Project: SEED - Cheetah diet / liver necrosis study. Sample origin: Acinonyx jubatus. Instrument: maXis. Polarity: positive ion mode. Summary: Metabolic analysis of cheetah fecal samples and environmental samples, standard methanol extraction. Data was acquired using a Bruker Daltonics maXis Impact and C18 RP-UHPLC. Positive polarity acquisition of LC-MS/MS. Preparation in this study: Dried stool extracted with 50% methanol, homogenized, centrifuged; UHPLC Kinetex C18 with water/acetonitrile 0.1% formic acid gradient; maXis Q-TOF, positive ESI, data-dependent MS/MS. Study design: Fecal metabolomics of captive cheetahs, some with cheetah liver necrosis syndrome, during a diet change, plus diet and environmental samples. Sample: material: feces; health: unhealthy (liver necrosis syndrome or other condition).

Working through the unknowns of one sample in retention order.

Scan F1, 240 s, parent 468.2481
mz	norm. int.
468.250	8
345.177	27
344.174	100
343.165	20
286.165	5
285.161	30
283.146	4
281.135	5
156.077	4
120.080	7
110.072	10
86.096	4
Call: Best ion formula, uncertain: C26H34N3O5+. May be an in-source fragment. Estimated probability 0.90.

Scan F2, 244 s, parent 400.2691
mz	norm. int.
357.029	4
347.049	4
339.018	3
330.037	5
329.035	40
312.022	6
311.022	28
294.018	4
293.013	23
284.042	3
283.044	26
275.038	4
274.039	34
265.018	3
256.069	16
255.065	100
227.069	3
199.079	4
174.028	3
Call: Best ion formula, uncertain: C21H38NO6+. A better scan would help confirm this. Some main peaks are unassigned, so the spectrum may be mixed.

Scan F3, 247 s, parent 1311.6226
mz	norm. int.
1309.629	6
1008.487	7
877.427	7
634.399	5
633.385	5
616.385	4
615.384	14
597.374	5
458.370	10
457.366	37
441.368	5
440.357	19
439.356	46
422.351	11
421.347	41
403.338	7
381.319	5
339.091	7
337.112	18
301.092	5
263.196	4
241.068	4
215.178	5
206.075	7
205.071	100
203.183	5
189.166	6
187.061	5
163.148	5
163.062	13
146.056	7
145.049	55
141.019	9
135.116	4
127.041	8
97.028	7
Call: Fragment formulas: 205.071 C8H13O6+, 145.049 C6H9O4+. C61H99O30+; most likely C61H98O30 as [M+H]+. No structure assigned. Likely class: Organooxygen compounds. Estimated probability 0.89.
Structure candidates for C61H98O30 [M+H]+, most likely first: CC(=O)OCC1OC(OC2C(O)COC(OC3C(O)C(C)(C)CC4C5=CCC6C7(C)CCC(OC8OC(C(=O)O)C(O)C(O)C8OC8OC(CO)C(O)C(O)C8OC8OC(CO)C(O)C(O)C8O)C(C)(CO)C7CCC6(C)C5(C)CCC43C)C2O)C(O)C(O)C1O (in silico) (0.09) | CC(=O)OC1C(OC2OCC(O)C(OC3OC(CO)C(O)C(O)C3O)C2O)C2(C)CCC3(C)C(=CCC4C5(C)CCC(OC6OC(C(=O)O)C(O)C(O)C6OC6OC(CO)C(O)C(O)C6OC6OC(CO)C(O)C(O)C6O)C(C)(CO)C5CCC43C)C2CC1(C)C (0.07) | other (0.84)

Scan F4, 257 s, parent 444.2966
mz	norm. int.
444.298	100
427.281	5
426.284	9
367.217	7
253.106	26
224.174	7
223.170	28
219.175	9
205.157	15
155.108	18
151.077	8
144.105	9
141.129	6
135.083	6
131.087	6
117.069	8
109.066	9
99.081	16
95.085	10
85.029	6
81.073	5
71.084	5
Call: Best ion formula, uncertain: C23H42NO7+. A better scan would help confirm this.

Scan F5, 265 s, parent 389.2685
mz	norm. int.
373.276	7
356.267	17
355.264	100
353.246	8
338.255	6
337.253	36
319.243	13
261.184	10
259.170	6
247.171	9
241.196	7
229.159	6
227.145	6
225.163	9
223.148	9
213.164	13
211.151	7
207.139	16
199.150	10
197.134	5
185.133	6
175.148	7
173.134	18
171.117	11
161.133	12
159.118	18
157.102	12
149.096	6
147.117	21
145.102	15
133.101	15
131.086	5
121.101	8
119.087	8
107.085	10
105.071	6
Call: Peaks explained: 159.118 C12H15+, 147.117 C11H15+. Ion formula C24H37O4+; adduct and structure open.

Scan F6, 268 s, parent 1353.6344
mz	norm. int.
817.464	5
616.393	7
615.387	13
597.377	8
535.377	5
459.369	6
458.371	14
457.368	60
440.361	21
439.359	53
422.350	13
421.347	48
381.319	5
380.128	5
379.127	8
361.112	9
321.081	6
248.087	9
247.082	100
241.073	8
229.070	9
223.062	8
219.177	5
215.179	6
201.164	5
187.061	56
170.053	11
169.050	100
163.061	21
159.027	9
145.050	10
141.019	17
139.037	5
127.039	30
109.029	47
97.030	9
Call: Fragment formulas: 457.368 C30H49O3+, 247.082 C10H15O7+, 187.061 C8H11O5+, 169.050 C8H9O4+. C63H101O31+; most likely C63H100O31 as [M+H]+. No structure assigned. Likely class: Organooxygen compounds. Estimated probability 0.89.
Structure candidates for C63H100O31 [M+H]+, most likely first: CC(=O)OCC1OC(OC2C(O)COC(OC3C(O)C(C)(C)CC4C5=CCC6C7(C)CCC(OC8OC(C(=O)O)C(O)C(O)C8OC8OC(CO)C(O)C(O)C8OC8OC(CO)C(O)C(O)C8O)C(C)(CO)C7CCC6(C)C5(C)CCC43C)C2O)C(O)C(O)C1OC(C)=O (in silico) (0.07) | CC(=O)OCC1OC(OC2C(O)COC(OC3C(O)C(C)(C)CC4C5=CCC6C7(C)CCC(OC8OC(C(=O)O)C(O)C(O)C8OC8OC(CO)C(O)C(O)C8OC8OC(CO)C(O)C(O)C8O)C(C)(CO)C7CCC6(C)C5(C)CCC43C)C2O)C(O)C(OC(C)=O)C1O (in silico) (0.05) | other (0.88)

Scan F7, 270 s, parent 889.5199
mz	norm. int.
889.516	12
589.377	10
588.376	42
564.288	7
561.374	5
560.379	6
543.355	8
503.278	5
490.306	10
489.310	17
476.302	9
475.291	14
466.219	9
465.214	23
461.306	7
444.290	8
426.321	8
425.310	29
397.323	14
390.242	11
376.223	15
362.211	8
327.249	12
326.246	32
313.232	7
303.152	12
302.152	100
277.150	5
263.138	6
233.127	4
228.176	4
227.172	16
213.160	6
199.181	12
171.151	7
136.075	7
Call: Peaks explained: 326.246 C17H32N3O3+, 302.152 C16H20N3O3+, 227.172 C8H19N8+. Tentatively CC(C)CC(N)C(=O)NC(CC(C)C)C(=O)NC(C(=O)NC(C(=O)NC(Cc1ccc(O)cc1)C(=O)N1CCCC1C(=O)NC(Cc1c[nH]c2ccccc12)C(=O)O)C(C)C)C(C)C or a related isomer (C47H68N8O9, [M+H]+). Likely class: Polypeptides. Estimated probability 0.66.
Structure candidates for C47H68N8O9 [M+H]+, most likely first: CC(C)CC(N)C(=O)NC(CC(C)C)C(=O)NC(C(=O)NC(C(=O)NC(Cc1ccc(O)cc1)C(=O)N1CCCC1C(=O)NC(Cc1c[nH]c2ccccc12)C(=O)O)C(C)C)C(C)C (0.66) | other (0.34)

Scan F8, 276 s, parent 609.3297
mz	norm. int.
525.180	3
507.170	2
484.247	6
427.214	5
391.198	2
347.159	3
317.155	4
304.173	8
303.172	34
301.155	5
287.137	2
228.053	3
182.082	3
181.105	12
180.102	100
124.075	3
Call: Fragment formulas: 303.172 C17H23N2O3+, 180.102 C10H14NO2+. C33H45N4O7+; most likely C33H44N4O7 as [M+H]+. No structure assigned. Likely class: Tetrapyrroles and derivatives. Estimated probability 0.86.
Structure candidates for C33H44N4O7 [M+H]+, most likely first: CCC1=C(C)C(Cc2[nH]c(Cc3[nH]c(CC4NC(=O)C(C)=C4CCO)c(C)c3CCC(=O)O)c(CCC(=O)O)c2C)NC1=O (0.30) | CC=C1C(=O)NC(Cc2[nH]c(Cc3[nH]c(=CC4NC(=O)C(C)C4CC)c(=CO)c3CCC(=O)O)c(CCC(=O)O)c2C)C1C (0.04) | CCC1C(=O)NC(Cc2[nH]c(Cc3[nH]c(C=C4NC(=O)C(C)C4CC)c(C)c3CCC(=O)O)c(CCC(=O)O)c2C)C1=CO (0.04) | other (0.62)

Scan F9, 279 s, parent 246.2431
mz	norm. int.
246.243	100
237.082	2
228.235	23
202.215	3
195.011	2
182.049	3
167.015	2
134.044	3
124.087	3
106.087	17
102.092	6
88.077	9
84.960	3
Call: Ion formula C14H32NO2+; adduct and structure open. A better scan would help confirm this.

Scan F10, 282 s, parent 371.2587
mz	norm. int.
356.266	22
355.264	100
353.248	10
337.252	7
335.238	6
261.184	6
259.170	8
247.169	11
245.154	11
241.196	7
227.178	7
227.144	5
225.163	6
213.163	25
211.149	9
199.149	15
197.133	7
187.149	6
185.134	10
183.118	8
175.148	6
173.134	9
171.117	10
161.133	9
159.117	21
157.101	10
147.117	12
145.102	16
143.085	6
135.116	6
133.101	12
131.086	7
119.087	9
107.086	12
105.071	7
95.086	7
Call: Ion formula C24H35O3+; adduct and structure open. Likely class: Steroids and steroid derivatives. Estimated probability 1.00.

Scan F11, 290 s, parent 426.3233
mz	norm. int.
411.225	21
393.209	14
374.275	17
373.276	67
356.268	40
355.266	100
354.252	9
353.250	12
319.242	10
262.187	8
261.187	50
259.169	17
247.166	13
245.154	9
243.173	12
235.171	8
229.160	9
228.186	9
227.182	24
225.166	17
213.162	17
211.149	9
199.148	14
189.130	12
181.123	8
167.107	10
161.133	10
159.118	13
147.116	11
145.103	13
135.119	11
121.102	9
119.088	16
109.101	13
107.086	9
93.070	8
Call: Best ion formula, uncertain: C24H44NO5+. A better scan would help confirm this.

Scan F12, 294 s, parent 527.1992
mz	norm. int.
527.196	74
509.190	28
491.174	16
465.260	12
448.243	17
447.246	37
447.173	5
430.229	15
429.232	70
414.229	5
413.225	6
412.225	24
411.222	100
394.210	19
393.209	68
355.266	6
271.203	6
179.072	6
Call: Precursor loses H2O to 509.190. Candidate ion formulas, none certain: C23H35N4O6S2+, score 0.08.

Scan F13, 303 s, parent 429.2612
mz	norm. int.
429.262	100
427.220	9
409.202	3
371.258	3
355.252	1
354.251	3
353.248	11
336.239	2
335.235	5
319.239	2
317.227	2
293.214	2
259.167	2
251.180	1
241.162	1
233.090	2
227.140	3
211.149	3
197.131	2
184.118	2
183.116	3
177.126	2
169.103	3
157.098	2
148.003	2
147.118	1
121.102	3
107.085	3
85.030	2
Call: Peaks explained: 335.235 C22H32NaO+, 121.102 C9H13+. Tentatively 7-Ketodeoxycholic acid, CC(CCC(=O)O)C1CCC2C3C(=O)CC4CC(O)CCC4(C)C3CC(O)C12C (C24H38O5, [M+Na]+). Likely class: Steroids and steroid derivatives. Estimated probability 0.52.
Structure candidates for C24H38O5 [M+Na]+, most likely first: 7-Ketodeoxycholic acid, CC(CCC(=O)O)C1CCC2C3C(=O)CC4CC(O)CCC4(C)C3CC(O)C12C (0.52) | CC(CCC(=O)O)C1CCC2C3C(=O)C(O)C4CC(O)CCC4(C)C3CCC12C (0.07) | CC(CCC(=O)O)C1CCC2C3C(=O)CC4CC(O)CCC4(C)C3C(O)CC12C (0.06) | other (0.35)

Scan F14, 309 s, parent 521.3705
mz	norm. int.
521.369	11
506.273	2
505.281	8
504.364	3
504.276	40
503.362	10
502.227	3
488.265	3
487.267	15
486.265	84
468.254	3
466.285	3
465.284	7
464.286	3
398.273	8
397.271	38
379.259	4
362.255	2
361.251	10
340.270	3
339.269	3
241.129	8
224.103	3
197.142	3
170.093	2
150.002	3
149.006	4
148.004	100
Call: Ion formula C28H49N4O5+; adduct and structure open. A better scan would help confirm this.

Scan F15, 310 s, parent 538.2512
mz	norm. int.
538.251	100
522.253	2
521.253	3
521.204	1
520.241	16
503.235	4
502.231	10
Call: Precursor loses H2O to 520.241, 2 H2O to 502.231. Best ion formula, uncertain: C30H34F2N3O4+. A better scan would help confirm this. Estimated probability 0.88.
Structure candidates for C30H33F2N3O4 [M+H]+, most likely first: CC(C)(O)c1ccc(CN2CCC(c3ccc4ncc(C5CCC(=O)NC5=O)cc4c3F)C(C)(O)C2)cc1F (0.18) | Cc1cccc(C(F)F)c1Oc1ccc(C(C)(C)O)cc1-c1cn(C)c(=O)c2[nH]c(C(=O)NC(C)(C)C)cc12 (0.07) | Cc1cc(F)cc(C)c1Oc1ccc(C(C)(O)CF)cc1-c1cn(C)c(=O)c2[nH]c(C(=O)NC(C)(C)C)cc12 (0.03) | other (0.72)
